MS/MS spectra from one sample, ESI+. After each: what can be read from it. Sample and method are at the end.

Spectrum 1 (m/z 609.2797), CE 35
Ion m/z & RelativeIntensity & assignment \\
195.071 & 17 &  \\
196.161 & 7 &  \\
365.263 & 8 &  \\
366.261 & 13 &  \\
368.240 & 9 &  \\
369.304 & 11 &  \\
397.218 & 59 &  \\
398.257 & 100 &  \\
436.169 & 9 &  \\
437.200 & 11 & C26H29O6+ loss of C7H12N2O3 \\
448.249 & 61 & C28H34NO4+ loss of C5H7NO5 \\
449.234 & 95 & C28H33O5+ loss of C5H8N2O4 \\
577.464 & 8 &  \\
578.331 & 34 &  \\
Result: [M+H]+ of C33H40N2O9; a weak lead is Reserpine, COC(=O)C1C2CC3c4[nH]c5cc(OC)ccc5c4CCN3CC2CC(OC(=O)c2cc(OC)c(OC)c(OC)c2)C1OC or something close to it. Estimated probability 0.52. RT = 29.6 min.
Candidates for C33H40N2O9 [M+H]+, with the chance of each: 0.32 Reserpine, COC(=O)C1C2CC3c4[nH]c5cc(OC)ccc5c4CCN3CC2CC(OC(=O)c2cc(OC)c(OC)c(OC)c2)C1OC; 0.05 Methoserpidine, COC(=O)C1C2CC3c4[nH]c5ccc(OC)cc5c4CCN3CC2CC(OC(=O)c2cc(OC)c(OC)c(OC)c2)C1OC; 0.63 not listed

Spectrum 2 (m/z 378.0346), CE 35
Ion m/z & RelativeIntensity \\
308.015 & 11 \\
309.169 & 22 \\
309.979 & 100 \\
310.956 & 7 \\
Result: Reads as inorganic or metal-containing ion. Estimated probability 0.80. RT = 29.8 min

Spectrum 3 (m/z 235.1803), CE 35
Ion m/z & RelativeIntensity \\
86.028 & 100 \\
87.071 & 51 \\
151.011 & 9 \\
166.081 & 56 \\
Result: Best ion formula, uncertain: C14H23N2O+. A better scan would help confirm this. Some main peaks are unassigned, so the spectrum may be mixed. RT = 29.7 min

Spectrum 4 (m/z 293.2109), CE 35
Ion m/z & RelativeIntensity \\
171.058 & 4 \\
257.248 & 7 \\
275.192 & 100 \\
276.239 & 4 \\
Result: Best ion formula, uncertain: C18H29O3+. A better scan would help confirm this. Some main peaks are unassigned, so the spectrum may be mixed. RT = 29.8 min

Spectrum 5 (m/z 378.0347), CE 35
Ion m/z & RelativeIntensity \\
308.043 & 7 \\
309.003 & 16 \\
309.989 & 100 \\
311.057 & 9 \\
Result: Reads as inorganic or metal-containing ion. A better scan would help confirm this. Estimated probability 0.78. RT = 29.7 min

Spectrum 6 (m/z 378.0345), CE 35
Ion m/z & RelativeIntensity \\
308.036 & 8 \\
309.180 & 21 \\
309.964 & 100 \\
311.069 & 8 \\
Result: Reads as inorganic or metal-containing ion. A better scan would help confirm this. Estimated probability 0.78. RT = 29.7 min

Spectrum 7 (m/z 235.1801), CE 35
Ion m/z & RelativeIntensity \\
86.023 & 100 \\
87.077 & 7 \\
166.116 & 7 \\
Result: Best ion formula, uncertain: C14H23N2O+. A better scan would help confirm this. Some main peaks are unassigned, so the spectrum may be mixed. RT = 29.7 min

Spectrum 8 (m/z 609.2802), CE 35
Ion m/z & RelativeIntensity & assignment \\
195.062 & 16 & C5H11N2O6+ \\
196.171 & 6 & C12H22NO+ \\
236.272 & 7 &  \\
365.224 & 9 &  \\
366.237 & 12 &  \\
368.282 & 7 &  \\
369.298 & 10 &  \\
397.246 & 54 &  \\
398.238 & 96 &  \\
436.390 & 11 &  \\
437.299 & 10 &  \\
448.206 & 59 &  \\
449.211 & 100 &  \\
578.246 & 32 &  \\
Result: [M+H]+ of C33H40N2O9; probably Reserpine, COC(=O)C1C2CC3c4[nH]c5cc(OC)ccc5c4CCN3CC2CC(OC(=O)c2cc(OC)c(OC)c(OC)c2)C1OC or a near isomer. A better scan would help confirm this. Estimated probability 0.71. RT = 29.6 min.
Candidates for C33H40N2O9 [M+H]+, with the chance of each: 0.23 Reserpine, COC(=O)C1C2CC3c4[nH]c5cc(OC)ccc5c4CCN3CC2CC(OC(=O)c2cc(OC)c(OC)c(OC)c2)C1OC; 0.09 Methoserpidine, COC(=O)C1C2CC3c4[nH]c5ccc(OC)cc5c4CCN3CC2CC(OC(=O)c2cc(OC)c(OC)c(OC)c2)C1OC; 0.68 not listed

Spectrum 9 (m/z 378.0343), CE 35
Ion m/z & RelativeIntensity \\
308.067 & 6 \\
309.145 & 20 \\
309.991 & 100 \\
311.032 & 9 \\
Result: Reads as inorganic or metal-containing ion. A better scan would help confirm this. Estimated probability 0.78. RT = 29.4 min

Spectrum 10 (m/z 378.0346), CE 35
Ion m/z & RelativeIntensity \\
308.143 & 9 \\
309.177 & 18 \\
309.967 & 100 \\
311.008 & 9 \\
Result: Reads as inorganic or metal-containing ion. A better scan would help confirm this. Estimated probability 0.78. RT = 29.5 min

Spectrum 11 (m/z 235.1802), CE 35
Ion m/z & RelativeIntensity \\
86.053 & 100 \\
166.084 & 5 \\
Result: Best ion formula, uncertain: C14H23N2O+. A better scan would help confirm this. Some main peaks are unassigned, so the spectrum may be mixed. RT = 29.7 min

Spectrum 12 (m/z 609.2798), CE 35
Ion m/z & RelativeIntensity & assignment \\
195.031 & 19 & C9H7O5+ \\
236.123 & 11 &  \\
365.202 & 11 & C26H25N2+ \\
366.277 & 15 &  \\
368.190 & 11 & C15H30NO9+ \\
369.248 & 10 &  \\
397.235 & 85 &  \\
398.230 & 100 &  \\
436.185 & 14 &  \\
437.243 & 11 & C26H33N2O4+ loss of C7H8O5 \\
448.250 & 97 & C28H34NO4+ loss of C5H7NO5 \\
449.248 & 95 &  \\
577.311 & 13 &  \\
578.285 & 39 &  \\
Result: Tentatively Reserpine, COC(=O)C1C2CC3c4[nH]c5cc(OC)ccc5c4CCN3CC2CC(OC(=O)c2cc(OC)c(OC)c(OC)c2)C1OC (C33H40N2O9, [M+H]+). A better scan would help confirm this. Estimated probability 0.58. RT = 29.7 min.
Candidates for C33H40N2O9 [M+H]+, with the chance of each: 0.58 Reserpine, COC(=O)C1C2CC3c4[nH]c5cc(OC)ccc5c4CCN3CC2CC(OC(=O)c2cc(OC)c(OC)c(OC)c2)C1OC; 0.13 Methoserpidine, COC(=O)C1C2CC3c4[nH]c5ccc(OC)cc5c4CCN3CC2CC(OC(=O)c2cc(OC)c(OC)c(OC)c2)C1OC; 0.29 not listed

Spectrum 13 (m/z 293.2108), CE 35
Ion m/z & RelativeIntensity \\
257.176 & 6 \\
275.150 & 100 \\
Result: Best ion formula, uncertain: C18H29O3+. A better scan would help confirm this. Some main peaks are unassigned, so the spectrum may be mixed. RT = 29.7 min

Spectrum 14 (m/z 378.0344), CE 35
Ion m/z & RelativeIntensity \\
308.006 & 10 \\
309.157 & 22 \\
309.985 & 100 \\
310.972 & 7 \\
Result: Reads as inorganic or metal-containing ion. Estimated probability 0.65. RT = 29.6 min

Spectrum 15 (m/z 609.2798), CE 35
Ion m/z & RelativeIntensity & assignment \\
195.044 & 17 & C13H7O2+ \\
236.138 & 8 &  \\
365.239 & 8 &  \\
366.246 & 14 &  \\
368.277 & 9 &  \\
369.273 & 12 &  \\
397.266 & 67 &  \\
398.311 & 100 &  \\
436.206 & 11 &  \\
437.296 & 17 &  \\
448.230 & 76 &  \\
449.233 & 97 & C28H33O5+ loss of C5H8N2O4 \\
577.256 & 7 & C32H37N2O8+ loss of CH4O \\
578.307 & 40 &  \\
Result: Best ion formula, uncertain: C33H41N2O9+. A better scan would help confirm this. Estimated probability 0.85. RT = 29.6 min

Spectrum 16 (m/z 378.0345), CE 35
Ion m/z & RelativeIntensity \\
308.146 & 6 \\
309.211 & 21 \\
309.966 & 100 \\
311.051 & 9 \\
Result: Reads as inorganic or metal-containing ion. A better scan would help confirm this. Estimated probability 0.78. RT = 29.8 min

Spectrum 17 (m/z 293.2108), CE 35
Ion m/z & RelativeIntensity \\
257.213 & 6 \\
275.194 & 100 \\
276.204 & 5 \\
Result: Best ion formula, uncertain: C18H29O3+. A better scan would help confirm this. Some main peaks are unassigned, so the spectrum may be mixed. RT = 29.8 min

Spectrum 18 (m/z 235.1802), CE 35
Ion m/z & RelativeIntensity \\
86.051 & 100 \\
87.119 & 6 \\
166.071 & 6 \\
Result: Best ion formula, uncertain: C14H23N2O+. A better scan would help confirm this. Some main peaks are unassigned, so the spectrum may be mixed. RT = 29.6 min

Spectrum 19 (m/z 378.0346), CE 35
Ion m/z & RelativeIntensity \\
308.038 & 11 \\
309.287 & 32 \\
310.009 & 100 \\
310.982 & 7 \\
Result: Reads as inorganic or metal-containing ion. A better scan would help confirm this. Estimated probability 0.78. RT = 29.8 min

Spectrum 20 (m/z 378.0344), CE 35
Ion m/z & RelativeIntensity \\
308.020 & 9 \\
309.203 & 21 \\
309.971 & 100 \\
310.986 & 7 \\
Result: Reads as inorganic or metal-containing ion. A better scan would help confirm this. Estimated probability 0.78. RT = 29.7 min

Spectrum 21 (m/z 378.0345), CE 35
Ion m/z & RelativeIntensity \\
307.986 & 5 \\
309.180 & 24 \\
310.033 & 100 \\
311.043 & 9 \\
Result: Reads as inorganic or metal-containing ion. A better scan would help confirm this. Estimated probability 0.78. RT = 29.6 min

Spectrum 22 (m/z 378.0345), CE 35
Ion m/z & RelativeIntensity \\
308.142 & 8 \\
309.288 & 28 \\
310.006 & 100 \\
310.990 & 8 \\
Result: Reads as inorganic or metal-containing ion. A better scan would help confirm this. Estimated probability 0.78. RT = 29.4 min

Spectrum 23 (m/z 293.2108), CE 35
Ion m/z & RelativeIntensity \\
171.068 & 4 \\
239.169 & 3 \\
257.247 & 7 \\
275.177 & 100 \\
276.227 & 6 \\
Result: Best ion formula, uncertain: C18H29O3+. A better scan would help confirm this. Some main peaks are unassigned, so the spectrum may be mixed. RT = 29.8 min

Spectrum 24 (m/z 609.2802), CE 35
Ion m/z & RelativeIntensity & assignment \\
195.075 & 16 &  \\
236.160 & 7 &  \\
365.236 & 6 &  \\
366.250 & 13 &  \\
368.234 & 8 &  \\
369.239 & 9 &  \\
397.269 & 53 &  \\
398.261 & 100 &  \\
436.196 & 8 & C22H30NO8+ loss of C11H11NO \\
437.216 & 12 & C23H33O8+ loss of C10H8N2O \\
448.193 & 52 &  \\
449.219 & 94 &  \\
578.360 & 35 &  \\
592.246 & 6 &  \\
Result: Tentatively Reserpine, COC(=O)C1C2CC3c4[nH]c5cc(OC)ccc5c4CCN3CC2CC(OC(=O)c2cc(OC)c(OC)c(OC)c2)C1OC (C33H40N2O9, [M+H]+). A better scan would help confirm this. Estimated probability 0.58. RT = 29.5 min.
Candidates for C33H40N2O9 [M+H]+, with the chance of each: 0.58 Reserpine, COC(=O)C1C2CC3c4[nH]c5cc(OC)ccc5c4CCN3CC2CC(OC(=O)c2cc(OC)c(OC)c(OC)c2)C1OC; 0.13 Methoserpidine, COC(=O)C1C2CC3c4[nH]c5ccc(OC)cc5c4CCN3CC2CC(OC(=O)c2cc(OC)c(OC)c(OC)c2)C1OC; 0.29 not listed

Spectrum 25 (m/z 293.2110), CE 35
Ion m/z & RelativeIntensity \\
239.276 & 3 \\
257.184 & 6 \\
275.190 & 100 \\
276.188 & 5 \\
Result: Best ion formula, uncertain: C18H29O3+. A better scan would help confirm this. Some main peaks are unassigned, so the spectrum may be mixed. RT = 29.7 min

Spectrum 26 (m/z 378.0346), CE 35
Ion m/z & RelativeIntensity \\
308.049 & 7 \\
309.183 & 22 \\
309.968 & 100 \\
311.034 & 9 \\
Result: Reads as inorganic or metal-containing ion. A better scan would help confirm this. Estimated probability 0.78. RT = 29.5 min

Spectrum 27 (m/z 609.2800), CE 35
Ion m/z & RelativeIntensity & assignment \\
195.091 & 21 & C13H11N2+ \\
236.173 & 8 &  \\
365.245 & 9 &  \\
366.358 & 14 &  \\
368.293 & 7 &  \\
369.266 & 10 &  \\
397.244 & 66 &  \\
398.224 & 100 &  \\
436.213 & 13 & C26H30NO5+ loss of C7H11NO4 \\
437.328 & 15 &  \\
448.281 & 85 & C29H38NO3+ loss of C4H3NO6 \\
449.259 & 100 & C31H33N2O+ loss of C2H8O8 \\
577.237 & 8 &  \\
578.270 & 36 &  \\
Result: [M+H]+ of C33H40N2O9; probably Reserpine, COC(=O)C1C2CC3c4[nH]c5cc(OC)ccc5c4CCN3CC2CC(OC(=O)c2cc(OC)c(OC)c(OC)c2)C1OC or a near isomer. A better scan would help confirm this. Estimated probability 0.71. RT = 29.5 min.
Candidates for C33H40N2O9 [M+H]+, with the chance of each: 0.23 Reserpine, COC(=O)C1C2CC3c4[nH]c5cc(OC)ccc5c4CCN3CC2CC(OC(=O)c2cc(OC)c(OC)c(OC)c2)C1OC; 0.09 Methoserpidine, COC(=O)C1C2CC3c4[nH]c5ccc(OC)cc5c4CCN3CC2CC(OC(=O)c2cc(OC)c(OC)c(OC)c2)C1OC; 0.68 not listed

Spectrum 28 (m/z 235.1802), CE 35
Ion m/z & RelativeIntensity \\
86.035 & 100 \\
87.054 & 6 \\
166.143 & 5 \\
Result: Best ion formula, uncertain: C14H23N2O+. A better scan would help confirm this. Some main peaks are unassigned, so the spectrum may be mixed. RT = 29.6 min

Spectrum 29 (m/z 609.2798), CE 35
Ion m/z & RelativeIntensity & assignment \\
195.104 & 19 &  \\
236.175 & 8 &  \\
365.259 & 7 & C24H33N2O+ \\
366.223 & 14 & C27H28N+ \\
368.277 & 8 &  \\
369.231 & 8 & C26H29N2+ \\
397.245 & 69 &  \\
398.262 & 100 &  \\
436.188 & 10 &  \\
437.154 & 11 & C20H25N2O9+ loss of C13H16 \\
448.220 & 74 &  \\
449.238 & 95 &  \\
577.366 & 7 &  \\
578.299 & 38 &  \\
Result: Best ion formula, uncertain: C33H41N2O9+. A better scan would help confirm this. Estimated probability 0.75. RT = 29.5 min

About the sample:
Listed for the study as a whole: Jatropha curcas, blank sample
Instrument: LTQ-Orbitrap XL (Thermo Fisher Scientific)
Sample: tissue: fruit; isolate: KDRI2022_SE15_JC0001; dev stage: stage 1 (female flower-buds)
Dataset: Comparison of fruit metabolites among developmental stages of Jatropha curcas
